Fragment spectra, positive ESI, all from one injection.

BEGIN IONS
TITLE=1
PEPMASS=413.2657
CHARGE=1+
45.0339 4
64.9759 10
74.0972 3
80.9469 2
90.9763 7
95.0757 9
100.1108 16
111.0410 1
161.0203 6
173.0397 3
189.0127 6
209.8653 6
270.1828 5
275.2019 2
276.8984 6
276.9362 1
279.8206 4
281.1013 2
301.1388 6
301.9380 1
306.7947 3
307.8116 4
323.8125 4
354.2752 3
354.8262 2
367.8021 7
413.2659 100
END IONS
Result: Low-mass fragments fit 74.0972 C4H12N+, 45.0339 C2H5O+. Elutes at 89.6 min.

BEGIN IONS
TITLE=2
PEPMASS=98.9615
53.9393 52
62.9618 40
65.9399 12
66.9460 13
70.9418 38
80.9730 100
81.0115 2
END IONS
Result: Likely inorganic or metal-containing ion. Confidence 0.80. Elutes at 89.7 min.

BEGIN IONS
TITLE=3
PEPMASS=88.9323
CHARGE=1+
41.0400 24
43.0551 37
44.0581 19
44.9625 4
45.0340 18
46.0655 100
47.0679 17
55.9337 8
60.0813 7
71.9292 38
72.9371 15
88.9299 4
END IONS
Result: Reads as iron adduct ion (FeHO2+). Confidence 0.97. Elutes at 89.9 min.

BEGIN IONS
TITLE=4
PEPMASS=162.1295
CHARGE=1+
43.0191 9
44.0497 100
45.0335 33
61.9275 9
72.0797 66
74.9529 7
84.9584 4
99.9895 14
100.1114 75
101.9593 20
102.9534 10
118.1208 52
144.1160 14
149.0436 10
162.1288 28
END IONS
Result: Low-mass fragments fit 100.1114 C6H14N+, 72.0797 C4H10N+, 44.0497 C2H6N+. Elutes at 89.7 min.

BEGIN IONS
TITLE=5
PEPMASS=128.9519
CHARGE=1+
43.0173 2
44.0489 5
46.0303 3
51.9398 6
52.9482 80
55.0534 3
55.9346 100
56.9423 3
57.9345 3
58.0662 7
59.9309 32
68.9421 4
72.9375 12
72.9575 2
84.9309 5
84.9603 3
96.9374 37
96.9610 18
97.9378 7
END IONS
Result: Likely inorganic or metal-containing ion. Confidence 0.80. Elutes at 89.6 min.

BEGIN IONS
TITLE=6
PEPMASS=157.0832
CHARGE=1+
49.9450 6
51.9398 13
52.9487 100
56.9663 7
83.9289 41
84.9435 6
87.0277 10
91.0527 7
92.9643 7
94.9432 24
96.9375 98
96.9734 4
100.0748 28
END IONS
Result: Likely inorganic or metal-containing ion. Confidence 0.80. Elutes at 89.8 min.

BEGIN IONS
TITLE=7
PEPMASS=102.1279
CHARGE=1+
41.0380 15 C3H5+ loss of C3H11N
44.0490 9 C2H6N+ loss of C4H10
45.0326 2
46.0284 5
46.0651 38 C2H8N+ loss of C4H8
57.0689 7 C4H9+ loss of C2H7N
58.0648 100 C3H8N+ loss of C3H8
70.0627 2
72.0807 21 C4H10N+ loss of C2H6
74.0585 4
74.0957 47 C4H12N+ loss of C2H4
84.9362 3
87.0680 4
102.1267 71 C6H16N+ precursor
END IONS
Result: Tentatively Triethylamine, CCN(CC)CC or a related isomer (C6H15N, [M+H]+). Confidence 0.50. Elutes at 89.8 min.
Chance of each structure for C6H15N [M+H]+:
Triethylamine, CCN(CC)CC, p=0.47
none of these, p=0.53

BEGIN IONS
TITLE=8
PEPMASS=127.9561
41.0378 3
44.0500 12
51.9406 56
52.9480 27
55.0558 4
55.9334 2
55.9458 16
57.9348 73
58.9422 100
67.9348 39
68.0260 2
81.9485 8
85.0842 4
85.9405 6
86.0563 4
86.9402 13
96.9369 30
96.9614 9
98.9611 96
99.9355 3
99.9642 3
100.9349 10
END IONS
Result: Likely inorganic or metal-containing ion. Confidence 0.80. Elutes at 89.9 min.

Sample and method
Organism or sample type: Homo sapiens
Mass spectrometer: 6545 Q-TOF LC/MS
Study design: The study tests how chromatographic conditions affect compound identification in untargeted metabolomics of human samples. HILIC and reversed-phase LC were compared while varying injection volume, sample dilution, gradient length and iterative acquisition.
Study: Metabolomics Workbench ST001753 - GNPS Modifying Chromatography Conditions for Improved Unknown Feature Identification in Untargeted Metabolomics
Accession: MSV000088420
